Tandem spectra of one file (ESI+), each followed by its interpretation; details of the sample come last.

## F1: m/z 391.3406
strong (>30%): 71.0851 [C5H11+] 85.1007 [C6H13+] 89.0592 133.0855 195.1223 [C8H19O5+]
medium (5-30%): 57.0701 [C4H9+] 59.0488 [C3H7O+] 97.1007 [C7H13+] 99.1161 [C7H15+] 107.0698 [C4H11O3+] 109.1007 [C8H13+] 117.0905 [C6H13O2+] 151.0960 [C6H15O4+] 177.1120
Tentatively 2-[2-[2-(2-tetradecoxyethoxy)ethoxy]ethoxy]ethanol, CCCCCCCCCCCCCCOCCOCCOCCOCCO or a related isomer (C22H46O5, [M+H]+). Likely class: Organooxygen compounds. tR 642 s.
Structure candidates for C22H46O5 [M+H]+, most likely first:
- 0.62 2-[2-[2-(2-tetradecoxyethoxy)ethoxy]ethoxy]ethanol, CCCCCCCCCCCCCCOCCOCCOCCOCCO
- 0.38 not listed

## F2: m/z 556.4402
strong (>30%): 89.0592 [C4H9O2+] 133.0854 [C6H13O3+]
medium (5-30%): 57.0701 [C4H9+] 71.0851 [C5H11+] 73.0644 [C4H9O+] 85.1007 [C6H13+] 87.0437 [C4H7O2+] 107.0696 [C4H11O3+] 117.0906 [C6H13O2+] 177.1116 [C8H17O4+]
weak (<5%): 97.1006 99.1165 131.0698 257.2471
Tentatively Octaethylene glycol monododecyl ether, CCCCCCCCCCCCOCCOCCOCCOCCOCCOCCOCCOCCO or a related isomer (C28H58O9, [M+NH4]+). Likely class: Organooxygen compounds. tR 644 s.
Structure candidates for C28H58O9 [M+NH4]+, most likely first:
- 0.57 Octaethylene glycol monododecyl ether, CCCCCCCCCCCCOCCOCCOCCOCCOCCOCCOCCOCCO
- 0.43 not listed

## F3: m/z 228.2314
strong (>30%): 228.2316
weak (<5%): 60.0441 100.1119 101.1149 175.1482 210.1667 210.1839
Best ion formula, uncertain: C14H30NO+. A better scan would help confirm this. tR 611 s.

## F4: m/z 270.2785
strong (>30%): 270.2783 [precursor]
medium (5-30%): 158.1535 [C9H20NO+]
weak (<5%): 57.0705 71.0852 [C5H11+]
Ion C17H36NO+, likely [M+H]+ of C17H35NO; structure open. tR 636 s.
Structure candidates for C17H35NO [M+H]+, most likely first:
- 0.14 N-octylnonanamide, CCCCCCCCNC(=O)CCCCCCCC
- 0.04 N,N-dioctylformamide, CCCCCCCCN(C=O)CCCCCCCC
- 0.82 not listed

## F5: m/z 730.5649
strong (>30%): 59.0494 [C3H7O+] 89.0593 [C4H9O2+] 115.1112 [C7H15O+] 117.0904 [C6H13O2+] 133.0855 [C6H13O3+] 173.1528 [C10H21O2+]
medium (5-30%): 57.0703 [C4H9+] 59.0465 71.0851 [C5H11+] 73.0282 [C3H5O2+] 87.0436 [C4H7O2+] 101.0953 [C6H13O+] 115.0746 [C6H11O2+] 117.0537 [C5H9O3+]
Best ion formula, uncertain: C37H80NO12+. tR 632 s.

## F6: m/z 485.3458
strong (>30%): 89.0592 121.0642 [C8H9O+] 133.0854 165.0903 [C10H13O2+] 485.3471 [precursor]
medium (5-30%): 71.0850 [C5H11+] 85.1007 [C6H13+] 135.0797 [C9H11O+] 147.0801 [C10H11O+] 149.0955 [C10H13O+] 177.1113 209.1163 [C12H17O3+] 247.2050 [C17H27O+] 291.2310 [C19H31O2+]
Tentatively CCCCCCCCCc1ccc(OCCOCCOCCOCCOCCOCCO)cc1 or a related isomer (C27H48O7, [M+H]+). Likely class: Benzene and substituted derivatives. tR 600 s.
Structure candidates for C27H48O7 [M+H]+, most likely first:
- 0.12 CCCCCCCCCc1ccc(OCCOCCOCCOCCOCCOCCO)cc1
- 0.12 CCCCCCC(C)(C)c1ccc(OCCOCCOCCOCCOCCOCCO)cc1
- 0.76 not listed

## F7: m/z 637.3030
strong (>30%): 393.0849 [C15H23O8P2+] 525.1777 [C25H35O8P2+] 581.2405 [C29H43O8P2+ (C4H8 lost)]
medium (5-30%): 147.1166 [C11H15+] 239.0454 [C11H12O4P+] 337.0226 [C11H15O8P2+] 412.2701 413.2702 469.1152 [C21H27O8P2+]
weak (<5%): 295.1091 [C15H20O4P+]
Tentatively CC(C)(C)c1ccc(OP2(=O)OCC3(CO2)COP(=O)(Oc2ccc(C(C)(C)C)cc2C(C)(C)C)OC3)c(C(C)(C)C)c1 (C33H50O8P2, [M+H]+). A better scan would help confirm this. tR 631 s.
Structure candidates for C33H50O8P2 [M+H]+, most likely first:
- 0.60 CC(C)(C)c1ccc(OP2(=O)OCC3(CO2)COP(=O)(Oc2ccc(C(C)(C)C)cc2C(C)(C)C)OC3)c(C(C)(C)C)c1
- 0.40 not listed

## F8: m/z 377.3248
strong (>30%): 57.0695 [C4H9+] 71.0851 [C5H11+] 85.1007 [C6H13+] 89.0592 133.0855 195.1221 [C8H19O5+]
medium (5-30%): 59.0488 [C3H7O+] 83.0851 [C6H11+] 86.1039 107.0700 [C4H11O3+] 117.0906 [C6H13O2+] 151.0959 [C6H15O4+] 177.1115 359.3046
Tentatively 2-[2-[2-(2-tridecoxyethoxy)ethoxy]ethoxy]ethanol, CCCCCCCCCCCCCOCCOCCOCCOCCO or a related isomer (C21H44O5, [M+H]+). Likely class: Organooxygen compounds. tR 626 s.
Structure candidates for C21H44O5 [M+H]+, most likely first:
- 0.35 2-[2-[2-(2-tridecoxyethoxy)ethoxy]ethoxy]ethanol, CCCCCCCCCCCCCOCCOCCOCCOCCO
- 0.65 not listed

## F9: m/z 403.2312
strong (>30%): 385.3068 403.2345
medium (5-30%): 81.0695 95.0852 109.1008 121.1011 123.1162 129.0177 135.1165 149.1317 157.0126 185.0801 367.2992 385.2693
Low-mass fragments fit 157.0126 C6H5O5+, 149.1317 C11H17+, 135.1165 C10H15+, 123.1162 C9H15+, 121.1011 C9H13+, 109.1008 C8H13+, 95.0852 C7H11+, 81.0695 C6H9+. tR 606 s.

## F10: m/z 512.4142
strong (>30%): 89.0592 [C4H9O2+] 133.0854 [C6H13O3+]
medium (5-30%): 57.0703 [C4H9+] 71.0851 [C5H11+] 85.1007 [C6H13+] 107.0697 [C4H11O3+] 117.0905 [C6H13O2+] 177.1115 [C8H17O4+] 327.2008 [C14H31O8+]
weak (<5%): 73.0643 [C4H9O+] 97.1006 [C7H13+] 99.1163 239.1488 257.2462
Tentatively Dodecylheptaglycol, CCCCCCCCCCCCOCCOCCOCCOCCOCCOCCOCCO or a related isomer (C26H54O8, [M+NH4]+). Likely class: Organooxygen compounds. tR 643 s.
Structure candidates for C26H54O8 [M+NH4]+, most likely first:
- 0.69 Dodecylheptaglycol, CCCCCCCCCCCCOCCOCCOCCOCCOCCOCCOCCO
- 0.31 not listed

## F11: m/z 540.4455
strong (>30%): 59.0498 [C3H7O+] 71.0851 [C5H11+] 117.0905 [C6H13O2+]
medium (5-30%): 57.0677 57.0706 [C4H9+] 59.0468 89.0592 97.1008 [C7H13+] 101.0961 [C6H13O+] 103.0749 [C5H11O2+] 113.1319 [C8H17+] 133.0853 171.1736 [C11H23O+] 175.1322 [C9H19O3+]
Tentatively CCCCCCCCCCCCOCC(C)OCC(C)OCCOCCOCCOCCOCCO or a related isomer (C28H58O8, [M+NH4]+). tR 633 s.

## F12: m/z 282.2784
strong (>30%): 247.2413 [C18H31+ (H2O + NH3 lost)] 265.2517 [C18H33O+ (NH3 lost)] 282.2782 [precursor]
medium (5-30%): 83.0851 [C6H11+] 95.0851 [C7H11+] 97.1007 [C7H13+] 109.1008 [C8H13+] 111.1163 [C8H15+] 114.0908 [C6H12NO+] 121.1007 [C9H13+] 128.1064 [C7H14NO+] 135.1164 [C10H15+] 149.1320 [C11H17+] 163.1477
Tentatively the lipid FA 18:1 amide (C18H35NO, [M+H]+). tR 635 s.

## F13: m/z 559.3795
strong (>30%): 559.3792 [precursor]
weak (<5%): 331.1715 [C14H28NaO7+] 389.2130 [C17H34NaO8+] 501.3740 [C26H54NaO7+ (C2H2O2 lost)] 502.3773
Tentatively CCCCCCCCCCCCCCOCCOCCOCCOCCOCCOCCOCC(=O)O or a related isomer (C28H56O9, [M+Na]+). tR 627 s.
Structure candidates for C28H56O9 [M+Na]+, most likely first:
- 0.41 CCCCCCCCCCCCCCOCCOCCOCCOCCOCCOCCOCC(=O)O
- 0.05 CCCCCCCCCCCCC(C)OCCOCCOCCOCCOCCOCCOCC(=O)O
- 0.54 not listed

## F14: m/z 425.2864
strong (>30%): 425.2865 [precursor]
medium (5-30%): 407.2906
weak (<5%): 59.0494 [C3H7O+] 83.0850 [C6H11+] 95.0850 [C7H11+] 97.1006 [C7H13+] 109.1007 [C8H13+] 117.0905 [C6H13O2+] 121.1007 [C9H13+] 123.1163 [C9H15+] 135.1159 [C10H15+] 137.1319 [C10H17+] 393.2791 407.3371
Best ion formula, uncertain: C22H42NaO6+. A better scan would help confirm this. tR 636 s.

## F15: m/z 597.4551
strong (>30%): 59.0495 [C3H7O+] 71.0855 [C5H11+] 89.0591 [C4H9O2+] 133.0855 [C6H13O3+]
medium (5-30%): 57.0704 [C4H9+] 83.0850 [C6H11+] 85.1010 [C6H13+] 117.0901 [C6H13O2+] 167.1060 [C10H15O2+] 173.1529 [C10H21O2+] 177.1117 [C8H17O4+] 303.0496 311.7735 579.3611
Ion C31H65O10+, likely [M+H]+ of C31H64O10; structure open. Likely class: Organooxygen compounds. tR 605 s.
Structure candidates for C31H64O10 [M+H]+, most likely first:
- 0.38 CCCCCCCCCCCCCOCCOCCOCCOCCOCCOCCOCCOCCOCCO
- 0.62 not listed

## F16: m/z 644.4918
strong (>30%): 89.0592 [C4H9O2+] 133.0854 [C6H13O3+]
medium (5-30%): 57.0704 [C4H9+] 71.0851 [C5H11+] 73.0643 [C4H9O+] 85.1007 [C6H13+] 87.0436 [C4H7O2+] 107.0698 [C4H11O3+] 117.0904 [C6H13O2+] 177.1116 [C8H17O4+]
weak (<5%): 97.1003 111.1165 [C8H15+] 130.0856 131.0702
Tentatively CCCCCCCCCCCCOCCOCCOCCOCCOCCOCCOCCOCCOCCOCCO or a related isomer (C32H66O11, [M+NH4]+). Likely class: Organooxygen compounds. tR 647 s.
Structure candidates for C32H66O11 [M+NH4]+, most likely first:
- 0.53 CCCCCCCCCCCCOCCOCCOCCOCCOCCOCCOCCOCCOCCOCCO
- 0.47 not listed

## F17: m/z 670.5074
strong (>30%): 283.2619 [C18H35O2+]
medium (5-30%): 71.0850 [C5H11+] 89.0591 [C4H9O2+] 117.0904 [C6H13O2+] 133.0854 [C6H13O3+] 167.1057 [C10H15O2+] 279.1945 [C17H27O3+] 421.2934
weak (<5%): 59.0496 117.0539 461.3209 653.4904
Tentatively CCCCCCCCCCCCCCCC(=O)OCCOCCOCCOCCOCCOCCOCCOCCOCCO or a related isomer (C34H68O11, [M+NH4]+). tR 648 s.
Structure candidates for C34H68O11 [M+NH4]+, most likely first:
- 0.35 CCCCCCCCCCCCCCCC(=O)OCCOCCOCCOCCOCCOCCOCCOCCOCCO
- 0.65 not listed

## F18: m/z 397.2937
strong (>30%): 89.0592 121.0643 [C8H9O+] 133.0855 165.0905 [C10H13O2+]
medium (5-30%): 71.0851 [C5H11+] 85.1007 [C6H13+] 147.0800 [C10H11O+] 149.0957 [C10H13O+] 209.1167 [C12H17O3+] 247.2050 [C17H27O+] 271.1530 [C14H23O5+] 291.2311 [C19H31O2+] 379.2652 379.3042
Tentatively nonoxynol 4, CCCCCCCCCc1ccc(OCCOCCOCCOCCO)cc1 or a related isomer (C23H40O5, [M+H]+). tR 598 s.
Structure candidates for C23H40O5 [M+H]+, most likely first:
- 0.17 CCCCCCC(C)(C)c1ccc(OCCOCCOCCOCCO)cc1
- 0.15 nonoxynol 4, CCCCCCCCCc1ccc(OCCOCCOCCOCCO)cc1
- 0.68 not listed

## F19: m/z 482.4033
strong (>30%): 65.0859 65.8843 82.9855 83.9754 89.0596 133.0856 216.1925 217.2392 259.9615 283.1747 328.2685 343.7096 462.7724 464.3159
Composition C25H56NO7+; not identified further. A better scan would help confirm this. tR 622 s.

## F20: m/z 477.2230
strong (>30%): 279.0618 [C15H12NaO4+] 477.2233 [precursor]
medium (5-30%): 111.1163 [C8H15+] 280.0652 389.1709 [C23H26NaO4+ (C4H8O2 lost)]
weak (<5%): 69.0694 [C5H9+] 171.0043 390.1741
Tentatively CC(C)C(=O)OCC(C)(C)C(OC(=O)c1ccccc1C(=O)OCc1ccccc1)C(C)C or a related isomer (C27H34O6, [M+Na]+). tR 625 s.
Structure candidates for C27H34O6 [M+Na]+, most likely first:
- 0.56 CC(C)C(=O)OCC(C)(C)C(OC(=O)c1ccccc1C(=O)OCc1ccccc1)C(C)C
- 0.08 CCCC(=O)OCC(C)(C)C(OC(=O)c1ccccc1C(=O)OCc1ccccc1)C(C)C
- 0.03 CC(C)C(=O)OC(C(C)C)C(C)(C)COC(=O)c1ccccc1C(=O)OCc1ccccc1 (in silico)
- 0.33 not listed

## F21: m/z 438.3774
strong (>30%): 89.0593 133.0854 239.1484 [C10H23O6+] 420.2919
medium (5-30%): 85.1010 [C6H13+] 109.1006 [C8H13+] 117.9047 151.0961 [C6H15O4+] 176.1533 177.1120 392.3026 408.4344 420.2457 431.9970
Ion C23H52NO6+, likely [M+NH4]+ of C23H48O6; structure open. Likely class: Organooxygen compounds. tR 625 s.
Structure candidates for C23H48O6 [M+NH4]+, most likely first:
- 0.44 2-[2-[2-[2-(2-tridecoxyethoxy)ethoxy]ethoxy]ethoxy]ethanol, CCCCCCCCCCCCCOCCOCCOCCOCCOCCO
- 0.04 CCCCCCCCCC(CCC)OCCOCCOCCOCCOCCO
- 0.52 not listed

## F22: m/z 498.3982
strong (>30%): 59.0496 [C3H7O+] 71.0851 [C5H11+] 89.0593 [C4H9O2+] 117.0906 [C6H13O2+] 133.0855 [C6H13O3+] 195.1224 [C8H19O5+]
medium (5-30%): 57.0704 [C4H9+] 83.0852 [C6H11+] 85.1009 [C6H13+] 97.1009 [C7H13+] 101.0959 [C6H13O+] 102.0544 113.1319 [C8H17+] 177.1116 [C8H17O4+]
Ion C25H56NO8+, likely [M+NH4]+ of C25H52O8; structure open. tR 585 s.
Structure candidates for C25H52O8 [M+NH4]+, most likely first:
- 0.38 CCCCCCCCCCCOCCOCCOCCOCCOCCOCCOCCO
- 0.09 CCCCCCCCCCCCOCC(O)COCCOCCOCCOCCOCCO
- 0.53 not listed

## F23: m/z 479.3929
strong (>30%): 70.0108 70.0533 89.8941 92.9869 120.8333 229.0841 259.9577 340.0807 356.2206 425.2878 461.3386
Composition C26H55O7+; not identified further. A better scan would help confirm this. tR 635 s.

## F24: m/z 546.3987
strong (>30%): 89.0592 121.0644 [C8H9O+] 133.0855 165.0905 [C10H13O2+] 247.2050 [C17H27O+] 291.2310 [C19H31O2+]
medium (5-30%): 71.0852 [C5H11+] 85.1008 [C6H13+] 87.0435 [C4H7O2+] 107.0699 [C4H11O3+] 147.0800 [C10H11O+] 177.1117 209.1164 [C12H17O3+] 403.2308 [C20H35O8+]
Tentatively CCCCCCCCCc1ccc(OCCOCCOCCOCCOCCOCCOCCO)cc1 or a related isomer (C29H52O8, [M+NH4]+). Likely class: Benzene and substituted derivatives. tR 594 s.
Structure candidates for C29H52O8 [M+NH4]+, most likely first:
- 0.22 CCCCCCCCCc1ccc(OCCOCCOCCOCCOCCOCCOCCO)cc1
- 0.18 CCCCCCC(C)(C)c1ccc(OCCOCCOCCOCCOCCOCCOCCO)cc1
- 0.60 not listed

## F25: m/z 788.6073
strong (>30%): 59.0495 [C3H7O+] 115.1114 [C7H15O+] 117.0905 [C6H13O2+] 173.1531 [C10H21O2+]
medium (5-30%): 57.0704 [C4H9+] 59.0465 89.0593 [C4H9O2+] 101.0955 [C6H13O+] 115.0746 [C6H11O2+] 133.0850 [C6H13O3+]
weak (<5%): 71.0855 [C5H11+] 97.0641 [C6H9O+] 99.0796 [C6H11O+] 175.1318 [C9H19O3+]
Ion C40H86NO13+, likely [M+NH4]+ of C40H82O13; structure open. Likely class: Organooxygen compounds. tR 641 s.
Structure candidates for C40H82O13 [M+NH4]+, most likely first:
- 0.34 CCCCOCC(C)OCC(C)OCC(C)OCC(C)OCC(C)OCC(C)OCC(C)OCC(C)OCC(C)OCC(C)OCC(C)OCC(C)O
- 0.30 CCCCOC(C)COC(C)COC(C)COC(C)COC(C)COC(C)COC(C)COC(C)COC(C)COC(C)COC(C)COC(C)CO
- 0.36 not listed

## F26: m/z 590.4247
strong (>30%): 89.0592 133.0854 165.0904 [C10H13O2+] 247.2047 [C17H27O+] 291.2305 [C19H31O2+]
medium (5-30%): 71.0851 [C5H11+] 85.1008 [C6H13+] 87.0437 [C4H7O2+] 107.0700 [C4H11O3+] 121.0641 [C8H9O+] 147.0798 [C10H11O+] 149.0946 [C10H13O+] 177.1116 209.1164 [C12H17O3+]
Tentatively CCCCCCCCCc1ccc(OCCOCCOCCOCCOCCOCCOCCOCCO)cc1 or a related isomer (C31H56O9, [M+NH4]+). Likely class: Phenol ethers. tR 594 s.
Structure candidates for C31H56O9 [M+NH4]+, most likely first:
- 0.30 CCCCCCCCCc1ccc(OCCOCCOCCOCCOCCOCCOCCOCCO)cc1
- 0.20 CCCCCCC(C)(C)c1ccc(OCCOCCOCCOCCOCCOCCOCCOCCO)cc1
- 0.50 not listed

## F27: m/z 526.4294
strong (>30%): 89.0592 133.0854
medium (5-30%): 57.0701 [C4H9+] 71.0851 [C5H11+] 85.1007 [C6H13+] 87.0436 [C4H7O2+] 107.0698 [C4H11O3+] 117.0903 [C6H13O2+] 177.1115 327.2003 [C14H31O8+]
weak (<5%): 99.1164 130.0862 239.1480 283.1751
Tentatively CCCCCCCCCCCCCOCCOCCOCCOCCOCCOCCOCCO or a related isomer (C27H56O8, [M+NH4]+). tR 650 s.
Structure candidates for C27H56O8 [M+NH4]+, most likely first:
- 0.68 CCCCCCCCCCCCCOCCOCCOCCOCCOCCOCCOCCO
- 0.04 CC(C)CCCCCCCCCCOCCOCCOCCOCCOCCOCCOCCO
- 0.28 not listed

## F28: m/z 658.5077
strong (>30%): 71.0852 [C5H11+] 89.0592 [C4H9O2+] 117.0904 [C6H13O2+] 133.0854 [C6H13O3+]
medium (5-30%): 57.0706 [C4H9+] 59.0499 [C3H7O+] 85.1012 [C6H13+] 87.0441 [C4H7O2+] 107.0704 [C4H11O3+] 111.1171 [C8H15+] 113.1324 [C8H17+] 177.1117 [C8H17O4+] 239.1492 385.2465
Tentatively C13-Alcohol-10-ethoxylate, CCCCCCCCCCCCCOCCOCCOCCOCCOCCOCCOCCOCCOCCOCCO or a related isomer (C33H68O11, [M+NH4]+). Likely class: Organooxygen compounds. tR 615 s.
Structure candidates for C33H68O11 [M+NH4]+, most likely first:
- 0.20 C13-Alcohol-10-ethoxylate, CCCCCCCCCCCCCOCCOCCOCCOCCOCCOCCOCCOCCOCCOCCO
- 0.04 CC(C)CCCCCCCCCCOCCOCCOCCOCCOCCOCCOCCOCCOCCOCCO
- 0.76 not listed

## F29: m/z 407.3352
strong (>30%): 71.0850 [C5H11+] 407.3319 [precursor]
medium (5-30%): 57.0704 [C4H9+] 59.0496 [C3H7O+] 117.0905 [C6H13O2+] 135.1165 [C10H15+] 203.1796 284.2883 379.2997 389.2447 389.2839 389.3212
Tentatively Laureth-5, CCCCCCCCCCCCOCCOCCOCCOCCOCCO or a related isomer (C22H46O6, [M+H]+). A better scan would help confirm this. tR 605 s.
Structure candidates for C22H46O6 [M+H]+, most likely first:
- 0.24 Laureth-5, CCCCCCCCCCCCOCCOCCOCCOCCOCCO
- 0.03 CCCCCCCCOCCOCCOCCOCCOCCOCCCC
- 0.03 CCCCCCCCCCC(C)OCCOCCOCCOCCOCCO
- 0.70 not listed

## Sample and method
Source given for the study: environmental samples
Mass spectrometer: LTQ Orbitrap Elite
Sample metadata: material: sea spray aerosol on filter
Study: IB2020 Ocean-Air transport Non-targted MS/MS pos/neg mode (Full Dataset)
